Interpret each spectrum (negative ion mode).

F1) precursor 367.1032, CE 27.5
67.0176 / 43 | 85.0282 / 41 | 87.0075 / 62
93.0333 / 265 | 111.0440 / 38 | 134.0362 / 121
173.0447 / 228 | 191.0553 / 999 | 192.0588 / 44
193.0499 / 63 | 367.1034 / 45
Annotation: Best ion formula, uncertain: C17H19O9-. The call may need more than this one scan.

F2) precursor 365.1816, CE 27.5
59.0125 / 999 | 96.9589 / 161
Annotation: Best ion formula, uncertain: C16H29O9-.

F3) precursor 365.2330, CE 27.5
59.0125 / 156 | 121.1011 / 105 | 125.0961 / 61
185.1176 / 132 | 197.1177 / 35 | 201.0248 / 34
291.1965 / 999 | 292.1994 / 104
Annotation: Candidate ion formulas, none certain: C21H33O5-, score 0.38. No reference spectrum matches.

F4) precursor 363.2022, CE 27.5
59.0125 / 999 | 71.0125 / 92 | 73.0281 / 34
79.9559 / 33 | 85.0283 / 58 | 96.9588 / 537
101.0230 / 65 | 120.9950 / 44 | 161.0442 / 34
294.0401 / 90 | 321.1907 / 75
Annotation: Best ion formula, uncertain: C17H31O8-. The call may need more than this one scan.

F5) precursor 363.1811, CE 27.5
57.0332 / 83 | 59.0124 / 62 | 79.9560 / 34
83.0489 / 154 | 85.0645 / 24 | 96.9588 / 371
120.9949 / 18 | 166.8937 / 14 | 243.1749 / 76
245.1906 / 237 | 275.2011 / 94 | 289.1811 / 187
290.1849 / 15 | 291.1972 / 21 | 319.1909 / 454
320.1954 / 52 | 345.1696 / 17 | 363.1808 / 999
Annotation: Likely formula C20H28O6 ([M-H]-, ion C20H27O6-).

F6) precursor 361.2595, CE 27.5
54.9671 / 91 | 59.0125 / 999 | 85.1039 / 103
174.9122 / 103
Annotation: Best ion formula, uncertain: C19H37O6-.

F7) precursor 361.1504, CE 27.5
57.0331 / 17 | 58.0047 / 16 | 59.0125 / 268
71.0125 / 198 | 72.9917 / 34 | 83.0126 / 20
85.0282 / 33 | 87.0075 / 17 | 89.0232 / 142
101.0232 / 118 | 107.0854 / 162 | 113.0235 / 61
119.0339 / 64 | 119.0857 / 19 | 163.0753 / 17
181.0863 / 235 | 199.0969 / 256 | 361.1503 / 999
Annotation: Losses from the precursor: C6H10O5 to 199.0969, C6H12O6 to 181.0863. No confident formula. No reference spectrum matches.

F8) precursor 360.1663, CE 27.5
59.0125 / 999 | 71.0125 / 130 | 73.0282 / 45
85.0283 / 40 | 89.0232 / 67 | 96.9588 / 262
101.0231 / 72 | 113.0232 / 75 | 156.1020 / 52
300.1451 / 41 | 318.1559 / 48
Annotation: Likely formula C16H27NO8 ([M-H]-, ion C16H26NO8-).

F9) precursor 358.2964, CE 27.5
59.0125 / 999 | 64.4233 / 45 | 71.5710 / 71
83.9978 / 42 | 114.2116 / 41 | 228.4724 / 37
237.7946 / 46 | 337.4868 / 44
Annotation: Likely formula C20H41NO4 ([M-H]-, ion C20H40NO4-).

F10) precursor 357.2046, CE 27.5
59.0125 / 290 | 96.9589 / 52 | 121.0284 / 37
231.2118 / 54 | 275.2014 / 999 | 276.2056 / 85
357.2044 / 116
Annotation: No confident formula. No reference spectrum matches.

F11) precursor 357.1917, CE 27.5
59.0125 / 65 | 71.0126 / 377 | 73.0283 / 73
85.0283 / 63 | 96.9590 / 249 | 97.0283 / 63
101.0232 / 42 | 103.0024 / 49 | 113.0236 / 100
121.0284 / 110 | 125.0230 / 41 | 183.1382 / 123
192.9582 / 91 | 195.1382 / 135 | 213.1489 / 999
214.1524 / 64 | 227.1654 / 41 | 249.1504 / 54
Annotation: Ion formula C18H29O7-; adduct and structure open.

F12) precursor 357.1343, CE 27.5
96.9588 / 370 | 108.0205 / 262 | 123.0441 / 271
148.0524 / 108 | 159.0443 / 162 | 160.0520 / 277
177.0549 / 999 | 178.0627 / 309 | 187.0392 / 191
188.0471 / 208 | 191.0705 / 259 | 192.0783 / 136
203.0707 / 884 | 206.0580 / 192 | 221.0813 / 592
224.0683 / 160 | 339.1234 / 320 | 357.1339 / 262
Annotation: Losses from the precursor: H2O to 339.1234. Fragments with one fitting formula: 108.0205 C4H2N3O-. No confident formula. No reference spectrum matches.

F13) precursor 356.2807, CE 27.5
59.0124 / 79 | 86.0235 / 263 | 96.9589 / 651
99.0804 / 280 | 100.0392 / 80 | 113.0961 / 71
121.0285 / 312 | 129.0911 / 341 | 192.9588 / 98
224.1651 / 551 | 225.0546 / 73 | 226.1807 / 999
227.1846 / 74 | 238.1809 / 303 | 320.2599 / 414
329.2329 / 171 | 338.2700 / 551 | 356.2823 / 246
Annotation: Likely formula C20H39NO4 ([M-H]-, ion C20H38NO4-).

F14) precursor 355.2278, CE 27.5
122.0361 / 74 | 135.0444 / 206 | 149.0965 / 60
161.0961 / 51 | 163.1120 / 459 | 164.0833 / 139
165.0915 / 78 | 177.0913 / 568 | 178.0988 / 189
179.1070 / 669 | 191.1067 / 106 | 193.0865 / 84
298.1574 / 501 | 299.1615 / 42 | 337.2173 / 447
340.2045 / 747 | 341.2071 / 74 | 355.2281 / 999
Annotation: Losses from the precursor: H2O to 337.2173. Fragments with one fitting formula: 122.0361 C5H4N3O-. No confident formula. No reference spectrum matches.

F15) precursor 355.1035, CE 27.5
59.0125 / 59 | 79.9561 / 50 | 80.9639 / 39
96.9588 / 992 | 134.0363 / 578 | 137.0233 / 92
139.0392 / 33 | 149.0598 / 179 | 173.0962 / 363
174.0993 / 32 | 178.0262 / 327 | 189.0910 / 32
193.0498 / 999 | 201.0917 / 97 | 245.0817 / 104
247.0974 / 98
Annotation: Likely formula C16H20O9 ([M-H]-, ion C16H19O9-).

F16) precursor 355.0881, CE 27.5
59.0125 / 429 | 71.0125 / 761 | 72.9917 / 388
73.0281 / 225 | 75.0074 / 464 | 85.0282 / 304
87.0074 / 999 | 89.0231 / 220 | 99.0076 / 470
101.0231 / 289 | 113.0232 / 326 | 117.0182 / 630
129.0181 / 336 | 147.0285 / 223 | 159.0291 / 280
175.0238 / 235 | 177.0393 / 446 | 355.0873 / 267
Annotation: Ion formula C12H19O12-; adduct and structure open.

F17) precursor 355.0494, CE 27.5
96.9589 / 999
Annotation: Best ion formula, uncertain: C15H15O8S-.

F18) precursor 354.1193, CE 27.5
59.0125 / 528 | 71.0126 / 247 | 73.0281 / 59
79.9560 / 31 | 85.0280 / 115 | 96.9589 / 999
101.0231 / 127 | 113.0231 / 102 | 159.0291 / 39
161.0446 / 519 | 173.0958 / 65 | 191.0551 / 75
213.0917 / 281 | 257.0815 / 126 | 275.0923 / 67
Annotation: Ion formula C16H20NO8-; adduct and structure open.

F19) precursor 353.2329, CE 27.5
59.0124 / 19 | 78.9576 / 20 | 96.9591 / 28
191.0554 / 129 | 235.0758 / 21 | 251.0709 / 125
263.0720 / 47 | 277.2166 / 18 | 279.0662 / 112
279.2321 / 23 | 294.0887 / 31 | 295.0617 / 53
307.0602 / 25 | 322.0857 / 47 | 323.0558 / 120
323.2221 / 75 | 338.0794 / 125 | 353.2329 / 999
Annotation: Best ion formula, uncertain: C20H33O5-.

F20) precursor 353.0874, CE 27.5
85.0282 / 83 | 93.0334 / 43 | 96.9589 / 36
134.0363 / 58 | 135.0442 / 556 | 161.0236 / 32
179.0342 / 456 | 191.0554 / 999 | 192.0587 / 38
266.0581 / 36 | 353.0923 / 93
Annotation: Best ion formula, uncertain: C16H17O9-. The call may need more than this one scan.

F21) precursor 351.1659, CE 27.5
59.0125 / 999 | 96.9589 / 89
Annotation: Best ion formula, uncertain: C15H27O9-.

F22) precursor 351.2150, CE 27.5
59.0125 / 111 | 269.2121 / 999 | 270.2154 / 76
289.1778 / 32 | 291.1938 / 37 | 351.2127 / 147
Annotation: No confident formula. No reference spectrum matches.

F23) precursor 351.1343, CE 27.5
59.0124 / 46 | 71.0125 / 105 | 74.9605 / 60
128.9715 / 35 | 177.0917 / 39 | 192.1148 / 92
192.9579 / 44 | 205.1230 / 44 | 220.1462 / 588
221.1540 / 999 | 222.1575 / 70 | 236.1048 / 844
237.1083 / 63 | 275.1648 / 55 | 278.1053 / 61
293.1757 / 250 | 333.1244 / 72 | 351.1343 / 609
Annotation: No confident formula. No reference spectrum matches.

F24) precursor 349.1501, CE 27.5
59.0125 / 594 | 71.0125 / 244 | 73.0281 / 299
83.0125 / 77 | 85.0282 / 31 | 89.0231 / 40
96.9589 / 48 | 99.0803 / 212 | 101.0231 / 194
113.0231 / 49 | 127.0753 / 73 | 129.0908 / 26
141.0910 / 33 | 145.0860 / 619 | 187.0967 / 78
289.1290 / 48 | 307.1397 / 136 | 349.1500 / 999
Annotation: Losses from the precursor: C2H2O to 307.1397, C6H10O5 to 187.0967. No confident formula. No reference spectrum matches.

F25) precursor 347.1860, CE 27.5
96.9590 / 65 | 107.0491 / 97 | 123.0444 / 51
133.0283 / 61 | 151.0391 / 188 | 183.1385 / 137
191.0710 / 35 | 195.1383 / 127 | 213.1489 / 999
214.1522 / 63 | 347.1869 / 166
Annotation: Best ion formula, uncertain: C20H27O5-.

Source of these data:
Organism listed for the study: Taraxacum mongolicum
Mass spectrometer: Q Exactive
Dataset: Reference metabolome of Taraxacum mongolicum, several tissues, redundant spectra removed
